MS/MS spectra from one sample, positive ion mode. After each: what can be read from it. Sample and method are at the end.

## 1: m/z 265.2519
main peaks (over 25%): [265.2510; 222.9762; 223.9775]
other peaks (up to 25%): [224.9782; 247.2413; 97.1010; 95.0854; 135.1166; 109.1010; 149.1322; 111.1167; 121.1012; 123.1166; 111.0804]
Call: Composition C18H33O+; not identified further. tR 83.7 min.

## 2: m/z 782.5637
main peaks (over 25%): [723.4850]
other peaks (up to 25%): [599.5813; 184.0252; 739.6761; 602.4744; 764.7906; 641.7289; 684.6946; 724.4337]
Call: Best ion formula, uncertain: C42H82NNaO8P+. tR 83.6 min.

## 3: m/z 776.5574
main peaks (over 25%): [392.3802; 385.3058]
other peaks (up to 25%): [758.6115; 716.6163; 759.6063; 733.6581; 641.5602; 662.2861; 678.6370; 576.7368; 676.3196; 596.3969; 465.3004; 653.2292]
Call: Best ion formula, uncertain: C45H79NO7P+. This scan alone may not settle the call. Some main peaks are unassigned, so the spectrum may be mixed. tR 83.6 min.

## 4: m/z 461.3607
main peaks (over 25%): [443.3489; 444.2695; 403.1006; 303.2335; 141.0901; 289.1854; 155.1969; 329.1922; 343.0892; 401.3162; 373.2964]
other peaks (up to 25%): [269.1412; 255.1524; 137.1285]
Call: Best ion formula, uncertain: C29H49O4+. tR 83.2 min.

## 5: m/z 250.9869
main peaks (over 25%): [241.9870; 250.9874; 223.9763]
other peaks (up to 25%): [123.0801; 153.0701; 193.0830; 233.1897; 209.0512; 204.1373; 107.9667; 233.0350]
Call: Likely inorganic or metal-containing ion. (p = 0.80). tR 83.0 min.

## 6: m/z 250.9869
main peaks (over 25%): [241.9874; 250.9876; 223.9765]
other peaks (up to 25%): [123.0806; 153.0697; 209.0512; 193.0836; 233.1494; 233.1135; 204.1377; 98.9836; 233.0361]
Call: Likely inorganic or metal-containing ion. (p = 0.80). tR 84.1 min.

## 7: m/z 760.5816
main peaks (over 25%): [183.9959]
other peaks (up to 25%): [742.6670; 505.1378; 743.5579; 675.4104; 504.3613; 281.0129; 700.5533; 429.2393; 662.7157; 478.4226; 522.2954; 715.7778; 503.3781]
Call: Best ion formula, uncertain: C42H83NO8P+. This scan alone may not settle the call. tR 84.1 min.

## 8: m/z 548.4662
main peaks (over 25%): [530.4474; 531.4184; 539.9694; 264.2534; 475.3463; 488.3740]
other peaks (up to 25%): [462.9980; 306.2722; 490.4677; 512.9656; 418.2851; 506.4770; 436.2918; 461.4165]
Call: Best ion formula, uncertain: C34H62NO4+. This scan alone may not settle the call. tR 83.8 min.

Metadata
Organism or sample type: Mus musculus
Instrument: LTQ Orbitrap Velos
Study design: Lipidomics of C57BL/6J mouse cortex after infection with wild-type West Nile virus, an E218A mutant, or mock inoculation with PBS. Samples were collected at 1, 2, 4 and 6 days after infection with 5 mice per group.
Material: brain cortex
Time: 4 days
Extract: MPLEx chloroform/methanol, lipid phase
Strain: C57BL/6J
Method: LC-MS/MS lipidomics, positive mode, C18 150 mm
Treatment: West Nile virus E218A mutant
Dataset: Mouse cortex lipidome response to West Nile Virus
Keywords: omics, lipidomics, WNV
